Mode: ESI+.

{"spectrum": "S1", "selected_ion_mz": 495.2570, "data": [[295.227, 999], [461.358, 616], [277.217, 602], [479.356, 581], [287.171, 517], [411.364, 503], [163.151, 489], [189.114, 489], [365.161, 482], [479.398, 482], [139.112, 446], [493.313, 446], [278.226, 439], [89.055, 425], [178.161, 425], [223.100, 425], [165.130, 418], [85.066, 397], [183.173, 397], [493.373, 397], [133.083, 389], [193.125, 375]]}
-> Ion formula probably C26H39O9+. This spectrum alone may not be enough to confirm it. RT = 7.4 min

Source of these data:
Species: Homo sapiens
Acquired on: maXis
Treatment: decomposition of donor body outdoors
Method: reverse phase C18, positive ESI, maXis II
Material: skin swab
Clinical group: deceased
Extract: 80% methanol
Dataset: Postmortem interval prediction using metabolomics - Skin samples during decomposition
